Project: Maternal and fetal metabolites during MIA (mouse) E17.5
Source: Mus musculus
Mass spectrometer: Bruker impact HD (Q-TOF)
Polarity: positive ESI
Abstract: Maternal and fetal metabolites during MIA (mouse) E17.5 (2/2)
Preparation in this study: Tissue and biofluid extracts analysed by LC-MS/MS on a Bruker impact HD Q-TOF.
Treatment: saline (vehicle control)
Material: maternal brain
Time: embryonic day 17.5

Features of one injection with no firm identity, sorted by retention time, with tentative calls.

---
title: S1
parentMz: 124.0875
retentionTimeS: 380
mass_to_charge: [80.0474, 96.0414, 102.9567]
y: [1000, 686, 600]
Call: Best ion formula, uncertain: C6H10N3+.

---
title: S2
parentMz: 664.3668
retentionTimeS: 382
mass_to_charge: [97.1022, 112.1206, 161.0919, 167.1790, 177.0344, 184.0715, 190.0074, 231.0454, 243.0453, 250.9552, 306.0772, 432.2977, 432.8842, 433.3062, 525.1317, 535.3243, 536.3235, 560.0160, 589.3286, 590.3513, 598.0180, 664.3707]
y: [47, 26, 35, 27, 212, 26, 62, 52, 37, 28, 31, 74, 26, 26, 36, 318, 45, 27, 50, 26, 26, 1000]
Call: Mass differences fit C5H7NO3 to 535.3243. By mass alone: 167.1790 C12H23+, 161.0919 C6H13N2O3+, 97.1022 C7H13+.

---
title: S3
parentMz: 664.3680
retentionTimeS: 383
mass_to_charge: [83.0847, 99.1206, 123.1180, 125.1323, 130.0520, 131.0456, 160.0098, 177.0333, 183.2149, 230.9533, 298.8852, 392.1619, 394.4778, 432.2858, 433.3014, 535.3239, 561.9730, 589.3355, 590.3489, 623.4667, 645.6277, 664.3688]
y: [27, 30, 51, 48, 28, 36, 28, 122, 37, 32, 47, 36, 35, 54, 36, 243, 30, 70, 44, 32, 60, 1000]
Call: Mass differences fit C2H5NO2 to 589.3355, C5H7NO3 to 535.3239. By mass alone: 125.1323 C9H17+.

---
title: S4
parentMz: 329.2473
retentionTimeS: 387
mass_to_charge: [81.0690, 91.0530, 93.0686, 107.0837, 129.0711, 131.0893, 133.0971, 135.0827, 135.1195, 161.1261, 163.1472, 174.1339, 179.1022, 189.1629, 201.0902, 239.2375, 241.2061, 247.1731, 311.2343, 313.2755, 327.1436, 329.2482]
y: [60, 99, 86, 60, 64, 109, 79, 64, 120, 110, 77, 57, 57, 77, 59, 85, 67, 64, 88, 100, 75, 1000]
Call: Composition C22H33O2+; not identified further. This scan alone may not settle the call.

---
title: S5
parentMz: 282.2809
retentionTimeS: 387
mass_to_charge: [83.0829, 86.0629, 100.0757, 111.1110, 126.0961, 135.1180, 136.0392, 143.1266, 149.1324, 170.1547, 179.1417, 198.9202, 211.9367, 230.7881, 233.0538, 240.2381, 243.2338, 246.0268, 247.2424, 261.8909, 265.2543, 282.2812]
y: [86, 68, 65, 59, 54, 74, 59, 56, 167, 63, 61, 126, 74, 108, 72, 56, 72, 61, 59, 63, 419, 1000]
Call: Best ion formula, uncertain: C18H36NO+.

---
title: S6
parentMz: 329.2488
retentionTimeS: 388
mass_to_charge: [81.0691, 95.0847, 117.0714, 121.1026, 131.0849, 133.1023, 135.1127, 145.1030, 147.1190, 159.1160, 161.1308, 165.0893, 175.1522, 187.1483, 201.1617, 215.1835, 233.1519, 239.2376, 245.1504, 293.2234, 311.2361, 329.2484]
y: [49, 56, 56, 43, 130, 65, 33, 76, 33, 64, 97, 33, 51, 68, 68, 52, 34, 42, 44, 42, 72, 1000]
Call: Best ion formula, uncertain: C22H33O2+. This scan alone may not settle the call.

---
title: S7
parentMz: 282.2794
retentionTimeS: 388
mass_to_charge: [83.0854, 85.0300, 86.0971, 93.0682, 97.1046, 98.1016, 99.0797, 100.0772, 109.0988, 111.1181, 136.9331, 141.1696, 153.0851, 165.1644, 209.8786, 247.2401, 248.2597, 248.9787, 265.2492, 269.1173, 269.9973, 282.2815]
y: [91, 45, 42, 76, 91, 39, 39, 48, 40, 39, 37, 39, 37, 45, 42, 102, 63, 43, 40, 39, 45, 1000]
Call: By mass alone: 165.1644 C12H21+, 86.0971 C5H12N+, 83.0854 C6H11+. Often a marker: 86.0971 (leucine or isoleucine immonium); isomers are possible.

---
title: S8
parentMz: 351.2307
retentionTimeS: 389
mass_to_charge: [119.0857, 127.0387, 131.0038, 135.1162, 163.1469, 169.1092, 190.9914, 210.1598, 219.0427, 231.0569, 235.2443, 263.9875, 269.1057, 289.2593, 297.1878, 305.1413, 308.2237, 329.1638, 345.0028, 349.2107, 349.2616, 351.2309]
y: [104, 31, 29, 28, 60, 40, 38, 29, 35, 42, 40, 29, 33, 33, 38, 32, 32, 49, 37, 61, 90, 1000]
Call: Composition C22H32NaO2+; not identified further. Another ion of the same compound would help confirm this.

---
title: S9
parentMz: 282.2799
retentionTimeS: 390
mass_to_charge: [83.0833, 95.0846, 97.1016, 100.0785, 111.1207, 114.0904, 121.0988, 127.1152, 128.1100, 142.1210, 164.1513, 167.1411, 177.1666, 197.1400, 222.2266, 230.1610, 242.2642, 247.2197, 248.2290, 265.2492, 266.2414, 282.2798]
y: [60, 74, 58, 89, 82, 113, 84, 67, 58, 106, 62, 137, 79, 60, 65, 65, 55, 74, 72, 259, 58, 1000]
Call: Composition C18H36NO+; not identified further.

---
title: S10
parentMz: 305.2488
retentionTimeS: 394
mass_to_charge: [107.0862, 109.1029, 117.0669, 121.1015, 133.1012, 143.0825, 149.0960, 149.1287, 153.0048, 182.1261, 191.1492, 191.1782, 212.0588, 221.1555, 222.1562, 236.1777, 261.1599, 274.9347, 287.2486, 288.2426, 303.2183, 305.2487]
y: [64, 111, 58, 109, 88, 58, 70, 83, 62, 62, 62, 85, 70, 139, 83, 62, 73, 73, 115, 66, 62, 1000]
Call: Best ion formula, uncertain: C20H33O2+.

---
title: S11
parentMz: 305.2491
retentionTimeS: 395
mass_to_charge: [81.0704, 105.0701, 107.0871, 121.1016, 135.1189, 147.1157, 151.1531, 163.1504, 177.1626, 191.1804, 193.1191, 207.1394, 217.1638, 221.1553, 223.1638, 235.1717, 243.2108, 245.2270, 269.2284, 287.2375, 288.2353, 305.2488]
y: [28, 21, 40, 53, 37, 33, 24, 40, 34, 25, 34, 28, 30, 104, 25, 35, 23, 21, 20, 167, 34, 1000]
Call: Composition C20H33O2+; not identified further.

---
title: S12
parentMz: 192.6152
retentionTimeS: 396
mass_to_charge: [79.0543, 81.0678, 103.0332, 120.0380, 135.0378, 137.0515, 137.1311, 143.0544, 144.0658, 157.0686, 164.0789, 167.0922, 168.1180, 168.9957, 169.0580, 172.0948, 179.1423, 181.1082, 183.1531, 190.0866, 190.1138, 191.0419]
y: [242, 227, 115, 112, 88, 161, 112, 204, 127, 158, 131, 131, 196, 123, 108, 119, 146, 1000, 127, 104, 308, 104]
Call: Unknown.

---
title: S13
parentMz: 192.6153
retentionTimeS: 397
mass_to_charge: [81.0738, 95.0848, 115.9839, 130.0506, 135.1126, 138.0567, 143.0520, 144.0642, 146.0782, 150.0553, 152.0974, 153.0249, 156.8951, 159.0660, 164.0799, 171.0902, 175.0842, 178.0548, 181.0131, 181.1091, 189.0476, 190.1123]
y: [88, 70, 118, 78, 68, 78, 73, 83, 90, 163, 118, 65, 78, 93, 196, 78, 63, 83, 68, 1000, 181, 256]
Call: No annotation.

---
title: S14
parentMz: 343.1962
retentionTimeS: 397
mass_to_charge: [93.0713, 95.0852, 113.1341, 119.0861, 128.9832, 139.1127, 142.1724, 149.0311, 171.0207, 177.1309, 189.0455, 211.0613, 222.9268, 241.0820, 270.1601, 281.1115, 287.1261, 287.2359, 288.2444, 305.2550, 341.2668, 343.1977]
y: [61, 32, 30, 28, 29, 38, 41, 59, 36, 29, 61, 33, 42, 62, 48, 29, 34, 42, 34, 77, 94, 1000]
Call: By mass alone: 139.1127 C9H15O+, 119.0861 C9H11+, 95.0852 C7H11+.

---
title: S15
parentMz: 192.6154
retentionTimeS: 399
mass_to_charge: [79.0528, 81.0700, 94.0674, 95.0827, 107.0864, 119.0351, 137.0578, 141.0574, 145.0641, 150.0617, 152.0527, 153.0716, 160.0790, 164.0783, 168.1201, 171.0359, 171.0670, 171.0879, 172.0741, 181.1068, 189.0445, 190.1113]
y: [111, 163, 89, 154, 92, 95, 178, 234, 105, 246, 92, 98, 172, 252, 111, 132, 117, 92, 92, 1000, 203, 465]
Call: No confident match or formula.

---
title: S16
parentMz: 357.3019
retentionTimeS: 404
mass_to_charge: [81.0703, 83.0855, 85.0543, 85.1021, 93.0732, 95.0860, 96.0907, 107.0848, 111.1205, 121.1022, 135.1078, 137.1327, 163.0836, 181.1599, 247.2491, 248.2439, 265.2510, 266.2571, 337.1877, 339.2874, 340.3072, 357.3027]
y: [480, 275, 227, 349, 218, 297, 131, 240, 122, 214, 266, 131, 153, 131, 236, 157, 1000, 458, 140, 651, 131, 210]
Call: Composition C21H41O4+; not identified further.

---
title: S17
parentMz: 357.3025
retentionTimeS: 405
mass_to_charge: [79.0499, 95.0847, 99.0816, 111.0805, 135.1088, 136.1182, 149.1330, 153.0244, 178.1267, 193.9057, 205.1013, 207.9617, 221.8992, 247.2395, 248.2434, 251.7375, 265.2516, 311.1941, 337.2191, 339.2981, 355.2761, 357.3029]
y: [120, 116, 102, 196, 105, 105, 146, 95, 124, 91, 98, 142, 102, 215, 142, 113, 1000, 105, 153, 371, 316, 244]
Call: Best ion formula, uncertain: C21H41O4+. Some main peaks are unassigned, so the spectrum may be mixed.

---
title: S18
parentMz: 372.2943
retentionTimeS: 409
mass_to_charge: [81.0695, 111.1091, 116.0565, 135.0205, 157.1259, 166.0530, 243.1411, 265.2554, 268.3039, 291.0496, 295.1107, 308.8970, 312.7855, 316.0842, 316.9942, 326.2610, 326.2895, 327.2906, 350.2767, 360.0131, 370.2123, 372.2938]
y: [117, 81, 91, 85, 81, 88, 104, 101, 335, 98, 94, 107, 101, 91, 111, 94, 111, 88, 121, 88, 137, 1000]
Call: Best ion formula, uncertain: C21H42NO2S+. This scan alone may not settle the call.

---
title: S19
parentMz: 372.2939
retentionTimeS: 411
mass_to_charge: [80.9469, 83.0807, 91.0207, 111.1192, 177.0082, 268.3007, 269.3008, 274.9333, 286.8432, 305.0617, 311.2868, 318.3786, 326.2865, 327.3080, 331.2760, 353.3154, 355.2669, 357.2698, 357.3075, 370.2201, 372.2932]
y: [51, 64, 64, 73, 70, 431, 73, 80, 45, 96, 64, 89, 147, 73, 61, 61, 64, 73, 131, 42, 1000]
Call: Best ion formula, uncertain: C21H42NO2S+.

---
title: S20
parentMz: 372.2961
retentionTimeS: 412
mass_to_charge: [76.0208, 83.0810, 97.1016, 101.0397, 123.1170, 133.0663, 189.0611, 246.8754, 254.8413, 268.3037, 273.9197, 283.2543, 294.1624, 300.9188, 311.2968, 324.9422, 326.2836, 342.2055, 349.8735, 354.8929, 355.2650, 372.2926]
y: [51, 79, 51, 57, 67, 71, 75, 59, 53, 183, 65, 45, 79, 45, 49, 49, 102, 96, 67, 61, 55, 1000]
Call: Best ion formula, uncertain: C21H42NO2S+. This scan alone may not settle the call.

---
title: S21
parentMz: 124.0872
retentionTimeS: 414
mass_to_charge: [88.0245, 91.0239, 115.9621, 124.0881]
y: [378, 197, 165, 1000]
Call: Best ion formula, uncertain: C6H10N3+.

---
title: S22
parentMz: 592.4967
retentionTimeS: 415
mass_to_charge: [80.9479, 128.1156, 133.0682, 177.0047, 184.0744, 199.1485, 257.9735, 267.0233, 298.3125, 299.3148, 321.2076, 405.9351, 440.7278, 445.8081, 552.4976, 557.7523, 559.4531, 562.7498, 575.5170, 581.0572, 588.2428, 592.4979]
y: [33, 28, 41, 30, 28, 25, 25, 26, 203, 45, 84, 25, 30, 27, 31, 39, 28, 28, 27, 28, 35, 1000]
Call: Formula candidates: C36H66NO5+, score 0.09.
